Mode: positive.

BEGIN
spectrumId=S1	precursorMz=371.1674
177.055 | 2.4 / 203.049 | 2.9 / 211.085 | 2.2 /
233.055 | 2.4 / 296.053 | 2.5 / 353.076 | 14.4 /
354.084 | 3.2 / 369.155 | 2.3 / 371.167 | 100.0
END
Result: The ion is C16H28NaO8+. A better scan would help confirm this. Retention 2.6 min.

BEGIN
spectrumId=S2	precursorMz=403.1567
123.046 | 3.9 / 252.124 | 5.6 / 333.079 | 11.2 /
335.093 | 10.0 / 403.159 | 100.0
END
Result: Tentatively C=CC(C)(C)OC1OC(COC2OCC(O)(CO)C2O)C(O)C(O)C1O or a related isomer (C16H28O10, [M+Na]+). Retention 2.7 min.
Peak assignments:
- 403.159 C16H28NaO10+ precursor
- 335.093 C11H20NaO10+ (loss of C5H8)
- 333.079 C11H18NaO10+ (loss of C5H10)
Candidates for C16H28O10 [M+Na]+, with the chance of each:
- C=CC(C)(C)OC1OC(COC2OCC(O)(CO)C2O)C(O)C(O)C1O 0.46
- Prenyl apiosyl-(1->6)-glucoside, CC(C)=CCOC1OC(COC2OCC(O)(CO)C2O)C(O)C(O)C1O 0.04
- something else 0.50

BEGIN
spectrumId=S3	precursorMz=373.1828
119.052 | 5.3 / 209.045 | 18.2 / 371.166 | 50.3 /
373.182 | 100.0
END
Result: The ion is C16H30NaO8+. A better scan would help confirm this. Retention 2.8 min.

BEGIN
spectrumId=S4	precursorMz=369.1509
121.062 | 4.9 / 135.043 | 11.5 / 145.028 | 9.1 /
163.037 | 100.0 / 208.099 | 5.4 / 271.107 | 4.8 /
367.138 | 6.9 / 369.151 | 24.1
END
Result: Ion formula probably C16H26NaO8+. Another ion of the same compound would help confirm this. Retention 3.0 min.
Peak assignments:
- 369.151 C16H26NaO8+ precursor
- 163.037 C9H7O3+
- 145.028 C9H5O2+
- 135.043 C8H7O2+
- 121.062 C6H10NaO+

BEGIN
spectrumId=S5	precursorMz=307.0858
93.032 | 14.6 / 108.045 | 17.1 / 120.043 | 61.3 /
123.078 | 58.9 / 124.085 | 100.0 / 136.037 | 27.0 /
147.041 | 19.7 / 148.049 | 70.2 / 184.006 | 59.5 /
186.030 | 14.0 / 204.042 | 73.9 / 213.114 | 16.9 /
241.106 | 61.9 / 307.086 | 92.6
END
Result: Likely Cc1cc(C)nc(NS(=O)(=O)c2ccc(NC=O)cc2)n1 (C13H14N4O3S, [M+H]+). Class: Benzene and substituted derivatives. Retention 3.1 min.
Peak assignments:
- 307.086 C13H15N4O3S+ precursor
- 241.106 C13H13N4O+ (loss of H2O2S)
- 204.042 C6H10N3O3S+
- 186.030 C11H6O3+•
- 184.006 C7H6NO3S+ (*S(=O)(=O)c1ccc(NC=O)cc1)
- 148.049 C7H6N3O+
- 147.041 C7H5N3O+•
- 136.037 C5H4N4O+•
- 124.085 C6H10N3+ (*Nc1nc(C)cc(C)n1)
- 123.078 C6H9N3+•
- 120.043 C7H6NO+ (*c1ccc(NC=O)cc1)
- 108.045 C6H6NO+
- 93.032 C6H5O+
Candidates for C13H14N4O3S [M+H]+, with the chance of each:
- Cc1cc(C)nc(NS(=O)(=O)c2ccc(NC=O)cc2)n1 0.72
- something else 0.28

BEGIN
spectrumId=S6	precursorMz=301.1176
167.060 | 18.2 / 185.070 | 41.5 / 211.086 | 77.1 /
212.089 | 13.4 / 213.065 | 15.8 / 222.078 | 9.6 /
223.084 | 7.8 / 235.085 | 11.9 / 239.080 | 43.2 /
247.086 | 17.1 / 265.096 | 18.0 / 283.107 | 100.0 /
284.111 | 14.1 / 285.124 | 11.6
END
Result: Tentatively 3,4,5-trihydroxy-1-(9H-pyrido[3,4-b]indol-1-yl)pentan-1-one, O=C(CC(O)C(O)CO)c1nccc2c1[nH]c1ccccc12 (C16H16N2O4, [M+H]+). Class: Harmala alkaloids. Retention 3.2 min.
Peak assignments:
- 283.107 C16H15N2O3+ (loss of H2O)
- 265.096 C16H13N2O2+ (loss of 2 H2O)
- 247.086 C16H11N2O+ (loss of 3 H2O)
- 239.080 C14H11N2O2+ (loss of C2H6O2)
- 235.085 C15H11N2O+ (loss of CH6O3)
- 223.084 C14H11N2O+ (loss of C2H6O3)
- 213.065 C12H9N2O2+ (loss of C4H8O2)
- 211.086 C13H11N2O+ (loss of C3H6O3)
- 185.070 C11H9N2O+
- 167.060 C11H7N2+
Candidates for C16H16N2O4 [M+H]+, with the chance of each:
- 3,4,5-trihydroxy-1-(9H-pyrido[3,4-b]indol-1-yl)pentan-1-one, O=C(CC(O)C(O)CO)c1nccc2c1[nH]c1ccccc12 0.53
- something else 0.47

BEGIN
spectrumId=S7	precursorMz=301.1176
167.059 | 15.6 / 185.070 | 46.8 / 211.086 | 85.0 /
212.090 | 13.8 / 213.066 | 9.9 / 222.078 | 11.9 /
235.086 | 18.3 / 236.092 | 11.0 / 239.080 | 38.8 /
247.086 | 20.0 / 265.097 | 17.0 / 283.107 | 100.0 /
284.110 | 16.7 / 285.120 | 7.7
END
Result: Tentatively 3,4,5-trihydroxy-1-(9H-pyrido[3,4-b]indol-1-yl)pentan-1-one, O=C(CC(O)C(O)CO)c1nccc2c1[nH]c1ccccc12 (C16H16N2O4, [M+H]+). Class: Harmala alkaloids. Retention 3.2 min.
Peak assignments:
- 283.107 C16H15N2O3+ (loss of H2O)
- 265.097 C16H13N2O2+ (loss of 2 H2O)
- 247.086 C16H11N2O+ (loss of 3 H2O)
- 239.080 C14H11N2O2+ (loss of C2H6O2)
- 236.092 C12H14NO4+ (loss of C4H3N)
- 235.086 C15H11N2O+ (loss of CH6O3)
- 222.078 C14H10N2O+•
- 213.066 C12H9N2O2+ (loss of C4H8O2)
- 211.086 C13H11N2O+ (loss of C3H6O3)
- 185.070 C11H9N2O+
- 167.059 C11H7N2+
Candidates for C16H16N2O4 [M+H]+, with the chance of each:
- 3,4,5-trihydroxy-1-(9H-pyrido[3,4-b]indol-1-yl)pentan-1-one, O=C(CC(O)C(O)CO)c1nccc2c1[nH]c1ccccc12 0.53
- something else 0.47

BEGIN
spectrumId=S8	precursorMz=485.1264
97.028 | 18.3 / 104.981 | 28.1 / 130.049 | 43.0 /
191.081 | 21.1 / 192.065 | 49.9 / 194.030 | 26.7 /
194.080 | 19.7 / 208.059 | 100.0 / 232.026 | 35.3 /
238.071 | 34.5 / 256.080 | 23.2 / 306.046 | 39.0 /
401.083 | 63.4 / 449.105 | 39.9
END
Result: Precursor loses 2 H2O to 449.105. Low-mass fragments fit 130.049 C5H8NO3+. Retention 3.2 min.

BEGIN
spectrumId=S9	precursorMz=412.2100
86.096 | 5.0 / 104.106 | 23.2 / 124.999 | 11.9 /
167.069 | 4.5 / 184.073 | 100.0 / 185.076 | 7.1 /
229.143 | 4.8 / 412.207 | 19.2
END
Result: Tentatively the lipid LPC 9:1;O (C17H34NO8P, [M+H]+). Retention 3.5 min.
Peak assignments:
- 412.207 C17H35NO8P+ precursor
- 229.143 C12H21O4+
- 184.073 C5H15NO4P+
- 167.069 C9H11O3+
- 124.999 C2H6O4P+
- 104.106 C5H14NO+
- 86.096 C5H12N+

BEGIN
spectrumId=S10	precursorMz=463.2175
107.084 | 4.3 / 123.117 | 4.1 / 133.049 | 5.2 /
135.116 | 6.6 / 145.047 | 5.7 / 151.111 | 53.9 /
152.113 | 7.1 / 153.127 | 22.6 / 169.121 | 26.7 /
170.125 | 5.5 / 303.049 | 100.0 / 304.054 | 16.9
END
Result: Ion C21H35O11+, likely [M+H]+ of C21H34O11; structure open. Much of the strong signal is not assigned to this ion. Retention 3.6 min.

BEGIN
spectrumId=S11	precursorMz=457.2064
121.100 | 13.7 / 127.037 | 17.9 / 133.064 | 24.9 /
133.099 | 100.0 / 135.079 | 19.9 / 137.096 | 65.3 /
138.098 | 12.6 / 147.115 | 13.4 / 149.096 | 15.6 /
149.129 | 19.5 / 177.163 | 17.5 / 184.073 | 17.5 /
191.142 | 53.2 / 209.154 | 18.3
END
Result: Ion C22H33O10+, likely [M+H]+ of C22H32O10; structure open. Class: Fatty Acyls. Retention 4.2 min.
Peak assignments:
- 209.154 C13H21O2+
- 191.142 C13H19O+
- 184.073 C9H12O4+•
- 177.163 C13H21+
- 149.096 C10H13O+
- 147.115 C11H15+
- 137.096 C9H13O+
- 135.079 C9H11O+
- 133.064 C9H9O+
- 127.037 C6H7O3+
- 121.100 C9H13+
Candidates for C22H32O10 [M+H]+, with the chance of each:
- CC1=CC(=O)CC(C)(C)C1C=CC(C)OC1OC(COC(=O)CC(=O)O)C(O)C(O)C1O (in silico) 0.21
- something else 0.79

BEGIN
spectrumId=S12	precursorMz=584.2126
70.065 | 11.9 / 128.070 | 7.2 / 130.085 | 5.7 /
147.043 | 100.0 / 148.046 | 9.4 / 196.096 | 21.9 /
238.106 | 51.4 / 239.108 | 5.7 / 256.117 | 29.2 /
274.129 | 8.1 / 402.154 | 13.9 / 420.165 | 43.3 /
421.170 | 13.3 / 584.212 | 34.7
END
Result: Ion C30H34NO11+, likely [M+H]+ of C30H33NO11; structure open. Retention 4.3 min.
Peak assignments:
- 584.212 C30H34NO11+ precursor
- 420.165 C21H26NO8+
- 402.154 C21H24NO7+
- 274.129 C12H20NO6+
- 256.117 C12H18NO5+
- 238.106 C12H16NO4+
- 196.096 C10H14NO3+
- 147.043 C9H7O2+
- 130.085 C6H12NO2+
- 128.070 C6H10NO2+
- 70.065 C4H8N+

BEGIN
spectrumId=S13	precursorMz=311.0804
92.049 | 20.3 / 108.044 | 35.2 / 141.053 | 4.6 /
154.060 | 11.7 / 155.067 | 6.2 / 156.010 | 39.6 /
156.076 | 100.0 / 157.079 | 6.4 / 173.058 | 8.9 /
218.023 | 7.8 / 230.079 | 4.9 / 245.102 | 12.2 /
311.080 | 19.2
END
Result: Likely Sulfadimethoxine, COc1cc(NS(=O)(=O)c2ccc(N)cc2)nc(OC)n1 (C12H14N4O4S, [M+H]+). Class: Benzene and substituted derivatives. Retention 4.4 min.
Peak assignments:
- 311.080 C12H15N4O4S+ precursor
- 245.102 C12H13N4O2+ (loss of H2O2S)
- 218.023 C6H8N3O4S+ (*S(=O)(=O)Nc1cc(OC)nc(OC)n1)
- 156.076 C6H10N3O2+ (*Nc1cc(OC)nc(OC)n1)
- 156.010 C6H6NO2S+ (*S(=O)(=O)c1ccc(N)cc1)
- 154.060 C6H8N3O2+ (*Nc1cc(OC)nc(OC)n1)
- 108.044 C6H6NO+
- 92.049 C6H6N+ (*c1ccc(N)cc1)
Candidates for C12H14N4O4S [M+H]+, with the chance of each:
- Sulfadimethoxine, COc1cc(NS(=O)(=O)c2ccc(N)cc2)nc(OC)n1 0.79
- sulphamoprine, COc1cc(OC)nc(NS(=O)(=O)c2ccc(N)cc2)n1 0.09
- Sulfadoxine, COc1ncnc(NS(=O)(=O)c2ccc(N)cc2)c1OC 0.05
- something else 0.07

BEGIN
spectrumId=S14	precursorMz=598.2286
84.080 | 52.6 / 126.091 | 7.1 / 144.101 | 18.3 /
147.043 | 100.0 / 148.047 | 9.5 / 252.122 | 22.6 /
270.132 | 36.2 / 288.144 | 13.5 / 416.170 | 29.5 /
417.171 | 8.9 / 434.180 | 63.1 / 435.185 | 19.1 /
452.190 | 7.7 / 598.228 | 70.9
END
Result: Ion C31H36NO11+, likely [M+H]+ of C31H35NO11; structure open. Retention 4.4 min.
Peak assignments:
- 598.228 C31H36NO11+ precursor
- 452.190 C22H30NO9+
- 434.180 C22H28NO8+
- 416.170 C22H26NO7+
- 288.144 C13H22NO6+
- 270.132 C13H20NO5+
- 252.122 C13H18NO4+
- 147.043 C9H7O2+
- 144.101 C7H14NO2+
- 126.091 C7H12NO+
- 84.080 C5H10N+

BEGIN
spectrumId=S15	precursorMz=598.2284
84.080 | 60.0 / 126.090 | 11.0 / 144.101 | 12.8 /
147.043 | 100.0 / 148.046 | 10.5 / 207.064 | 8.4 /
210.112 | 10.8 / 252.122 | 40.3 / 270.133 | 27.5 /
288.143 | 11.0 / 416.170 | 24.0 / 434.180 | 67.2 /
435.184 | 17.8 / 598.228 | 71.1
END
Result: Ion C31H36NO11+, likely [M+H]+ of C31H35NO11; structure open. Retention 4.4 min.
Peak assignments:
- 598.228 C31H36NO11+ precursor
- 434.180 C22H28NO8+
- 416.170 C22H26NO7+
- 288.143 C13H22NO6+
- 270.133 C13H20NO5+
- 252.122 C13H18NO4+
- 210.112 C11H16NO3+
- 207.064 C11H11O4+
- 147.043 C9H7O2+
- 144.101 C7H14NO2+
- 126.090 C7H12NO+
- 84.080 C5H10N+

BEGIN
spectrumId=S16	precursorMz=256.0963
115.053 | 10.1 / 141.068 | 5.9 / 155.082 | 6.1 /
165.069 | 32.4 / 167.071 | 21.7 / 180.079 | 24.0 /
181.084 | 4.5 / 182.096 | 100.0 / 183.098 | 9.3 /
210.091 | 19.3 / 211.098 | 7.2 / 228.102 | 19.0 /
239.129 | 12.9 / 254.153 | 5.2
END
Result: Tentatively O=Cc1ccc2n1C(Cc1ccccc1)C(=O)OC2 (C15H13NO3, [M+H]+). Retention 4.5 min.
Peak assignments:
- 228.102 C14H14NO2+ (loss of CO)
- 210.091 C14H12NO+ (loss of CH2O2)
- 182.096 C13H12N+ (loss of C2H2O3)
- 180.079 C13H10N+ (loss of C2H4O3)
- 167.071 C12H9N+•
- 165.069 C13H9+ (loss of C2H5NO3)
- 141.068 C11H9+
- 115.053 C9H7+
Candidates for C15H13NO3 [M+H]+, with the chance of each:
- O=Cc1ccc2n1C(Cc1ccccc1)C(=O)OC2 0.53
- O=C(O)Cc1cc2c([nH]1)C(=O)c1ccccc1CC2 0.04
- something else 0.43

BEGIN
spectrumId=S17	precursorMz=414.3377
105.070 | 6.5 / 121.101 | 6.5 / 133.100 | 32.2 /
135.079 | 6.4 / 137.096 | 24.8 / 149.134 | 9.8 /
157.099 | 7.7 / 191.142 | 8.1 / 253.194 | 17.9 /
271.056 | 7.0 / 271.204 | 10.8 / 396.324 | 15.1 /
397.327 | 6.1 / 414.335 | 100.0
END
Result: Tentatively Solasodine, CC1CCC2(NC1)OC1CC3C4CC=C5CC(O)CCC5(C)C4CCC3(C)C1C2C (C27H43NO2, [M+H]+). Class: Steroids and steroid derivatives. Retention 4.5 min.
Peak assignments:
- 414.335 C27H44NO2+ precursor
- 396.324 C27H42NO+ (loss of H2O)
- 271.204 C19H27O+
- 253.194 C19H25+
- 191.142 C13H19O+
- 157.099 C12H13+
- 137.096 C9H13O+
- 135.079 C9H11O+
- 133.100 C10H13+
- 121.101 C9H13+
- 105.070 C8H9+
Candidates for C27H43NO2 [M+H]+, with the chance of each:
- Solasodine, CC1CCC2(NC1)OC1CC3C4CC=C5CC(O)CCC5(C)C4CCC3(C)C1C2C 0.60
- CC1CCC2(NC1)OC1CC3C4CCC5CCC=C(O)C5(C)C4CCC3(C)C1C2C 0.08
- CC1CCNC2(C1)OC1CC3C4CC=C5CC(O)CCC5(C)C4CCC3(C)C1C2C 0.05
- CC1CCC2(NC1)OC1CC3C4CC=C5CC(O)CCC5(C)C4CCC3C1(C)C2C 0.04
- something else 0.23

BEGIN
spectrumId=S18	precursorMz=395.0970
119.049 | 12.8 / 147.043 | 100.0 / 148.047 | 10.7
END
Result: Ion formula probably C18H19O10+. Retention 4.7 min.
Peak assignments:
- 147.043 C9H7O2+
- 119.049 C8H7O+

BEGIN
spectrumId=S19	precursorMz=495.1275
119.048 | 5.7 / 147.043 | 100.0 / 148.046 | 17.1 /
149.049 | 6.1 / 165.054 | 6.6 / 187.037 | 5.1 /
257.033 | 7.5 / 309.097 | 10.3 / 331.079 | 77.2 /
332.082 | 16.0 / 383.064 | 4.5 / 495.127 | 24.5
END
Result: [M+Na]+ of C24H24O10; probably O=C(C=Cc1ccc(O)cc1)OCC1OC(OC(=O)C=Cc2ccc(O)cc2)C(O)C(O)C1O or a near isomer. Class: Cinnamic acids and derivatives. Retention 4.7 min.
Peak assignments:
- 495.127 C24H24NaO10+ precursor
- 309.097 C15H17O7+
- 187.037 C11H7O3+
- 165.054 C9H9O3+
- 147.043 C9H7O2+
- 119.048 C8H7O+
Candidates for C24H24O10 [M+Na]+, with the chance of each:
- O=C(C=Cc1ccc(O)cc1)OC1OC(CO)C(O)C(OC(=O)C=Cc2ccc(O)cc2)C1O (in silico) 0.09
- O=C(C=Cc1ccc(O)cc1)OC1OC(CO)C(O)C(O)C1OC(=O)C=Cc1ccc(O)cc1 (in silico) 0.08
- O=C(C=Cc1ccc(O)cc1)OCC1OC(OC(=O)C=Cc2ccc(O)cc2)C(O)C(O)C1O 0.08
- O=C(C=Cc1ccc(O)cc1)OC1OC(CO)C(OC(=O)C=Cc2ccc(O)cc2)C(O)C1O 0.08
- O=CC(OC(=O)C=Cc1ccc(O)cc1)C(OC(=O)C=Cc1ccc(O)cc1)C(O)C(O)CO 0.04
- something else 0.63

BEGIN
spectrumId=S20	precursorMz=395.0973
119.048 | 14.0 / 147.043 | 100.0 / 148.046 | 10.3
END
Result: Ion formula probably C18H19O10+. Retention 4.8 min.
Peak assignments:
- 147.043 C9H7O2+
- 119.048 C8H7O+

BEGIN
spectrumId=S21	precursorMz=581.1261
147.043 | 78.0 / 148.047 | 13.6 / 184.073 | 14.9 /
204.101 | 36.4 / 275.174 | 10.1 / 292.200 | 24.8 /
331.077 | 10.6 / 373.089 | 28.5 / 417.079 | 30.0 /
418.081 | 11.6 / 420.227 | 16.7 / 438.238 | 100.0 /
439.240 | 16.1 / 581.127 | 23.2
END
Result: Ion formula probably C27H26NaO13+. Much of the strong signal is not assigned to this ion. Retention 4.8 min.

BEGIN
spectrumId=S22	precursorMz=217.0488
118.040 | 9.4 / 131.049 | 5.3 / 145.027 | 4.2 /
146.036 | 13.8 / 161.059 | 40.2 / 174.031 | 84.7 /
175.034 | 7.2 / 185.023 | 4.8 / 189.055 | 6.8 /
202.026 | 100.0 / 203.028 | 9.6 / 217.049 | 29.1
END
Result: [M+H]+ of C12H8O4; probably Bergapten, COc1c2ccoc2cc2oc(=O)ccc12 or a near isomer. Class: Coumarins and derivatives. Retention 4.9 min.
Peak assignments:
- 217.049 C12H9O4+ precursor
- 202.026 C11H6O4+•
- 174.031 C10H6O3+•
- 161.059 C10H9O2+ (loss of C2O2)
- 146.036 C9H6O2+•
- 145.027 C9H5O2+ (loss of C3H4O2)
- 131.049 C9H7O+ (loss of C3H2O3)
Candidates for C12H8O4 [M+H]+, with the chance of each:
- Bergapten, COc1c2ccoc2cc2oc(=O)ccc12 0.45
- methoxsalen, COc1c2occc2cc2ccc(=O)oc12 0.06
- 4-methoxyfuro[2,3-f]chromen-7-one, COc1cc2oc(=O)ccc2c2occc12 0.06
- something else 0.43

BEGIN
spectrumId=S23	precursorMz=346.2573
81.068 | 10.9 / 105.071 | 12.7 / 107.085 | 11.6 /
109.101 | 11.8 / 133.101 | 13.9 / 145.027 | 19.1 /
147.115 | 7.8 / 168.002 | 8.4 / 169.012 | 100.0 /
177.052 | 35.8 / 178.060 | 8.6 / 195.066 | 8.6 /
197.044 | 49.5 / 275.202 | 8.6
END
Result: Low-mass fragments fit 133.101 C10H13+, 109.101 C8H13+, 107.085 C8H11+, 105.071 C8H9+. Retention 5.0 min.

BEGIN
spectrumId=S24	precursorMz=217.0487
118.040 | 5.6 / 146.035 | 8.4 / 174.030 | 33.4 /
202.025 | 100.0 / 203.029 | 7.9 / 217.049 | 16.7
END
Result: [M+H]+ of C12H8O4; probably Bergapten, COc1c2ccoc2cc2oc(=O)ccc12 or a near isomer. Class: Coumarins and derivatives. Retention 5.2 min.
Peak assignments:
- 217.049 C12H9O4+ precursor
- 202.025 C11H6O4+•
- 174.030 C10H6O3+•
Candidates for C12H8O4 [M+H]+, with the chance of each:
- Bergapten, COc1c2ccoc2cc2oc(=O)ccc12 0.46
- methoxsalen, COc1c2occc2cc2ccc(=O)oc12 0.06
- 4-methoxyfuro[2,3-f]chromen-7-one, COc1cc2oc(=O)ccc2c2occc12 0.06
- something else 0.42

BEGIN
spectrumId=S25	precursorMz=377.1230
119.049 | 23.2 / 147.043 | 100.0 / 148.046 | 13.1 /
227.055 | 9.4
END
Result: Ion formula probably C19H21O8+. Retention 5.6 min.
Peak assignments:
- 227.055 C10H11O6+
- 147.043 C9H7O2+
- 119.049 C8H7O+

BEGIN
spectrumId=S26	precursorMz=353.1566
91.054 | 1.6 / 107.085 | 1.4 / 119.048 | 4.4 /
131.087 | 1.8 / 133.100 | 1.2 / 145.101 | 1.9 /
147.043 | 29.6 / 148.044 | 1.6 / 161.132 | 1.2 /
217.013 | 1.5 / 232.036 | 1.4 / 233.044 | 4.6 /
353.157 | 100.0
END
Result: Ion formula probably C16H26NaO7+. Another ion of the same compound would help confirm this. Retention 5.6 min.
Peak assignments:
- 353.157 C16H26NaO7+ precursor
- 161.132 C12H17+
- 147.043 C9H7O2+
- 145.101 C11H13+
- 133.100 C10H13+
- 119.048 C8H7O+
- 107.085 C8H11+
- 91.054 C7H7+

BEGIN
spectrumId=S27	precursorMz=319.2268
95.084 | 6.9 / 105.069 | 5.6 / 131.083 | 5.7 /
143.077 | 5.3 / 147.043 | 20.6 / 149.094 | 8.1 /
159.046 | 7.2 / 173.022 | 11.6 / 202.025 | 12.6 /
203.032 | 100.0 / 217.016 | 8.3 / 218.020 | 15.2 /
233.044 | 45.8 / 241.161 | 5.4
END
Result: The ion is C20H31O3+. A better scan would help confirm this. Much of the strong signal is not assigned to this ion. Retention 5.7 min.

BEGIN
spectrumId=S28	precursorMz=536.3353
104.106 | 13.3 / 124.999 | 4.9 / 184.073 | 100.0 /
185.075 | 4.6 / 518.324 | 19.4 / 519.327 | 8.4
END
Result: Ion C26H51NO8P+, likely [M+H]+ of C26H50NO8P; structure open. Class: Glycerophospholipids. Retention 5.7 min.
Peak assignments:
- 518.324 C26H49NO7P+ (loss of H2O)
- 184.073 C5H15NO4P+
- 124.999 C2H6O4P+
- 104.106 C5H14NO+

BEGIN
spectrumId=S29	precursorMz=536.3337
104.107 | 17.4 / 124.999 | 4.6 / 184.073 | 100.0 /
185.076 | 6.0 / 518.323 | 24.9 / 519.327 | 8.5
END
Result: Ion C26H51NO8P+, likely [M+H]+ of C26H50NO8P; structure open. Class: Glycerophospholipids. Retention 5.8 min.
Peak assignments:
- 518.323 C26H49NO7P+ (loss of H2O)
- 184.073 C5H15NO4P+
- 124.999 C2H6O4P+
- 104.107 C5H14NO+

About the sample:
Source given for the study: food metagenome
Mass spectrometer: maXis
Preparation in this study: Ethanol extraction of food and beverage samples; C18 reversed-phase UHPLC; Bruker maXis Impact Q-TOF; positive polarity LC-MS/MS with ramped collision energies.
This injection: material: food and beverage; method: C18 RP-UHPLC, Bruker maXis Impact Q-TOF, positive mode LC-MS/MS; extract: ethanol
Data set: Global Foodomics dataset 3500
Keywords: food
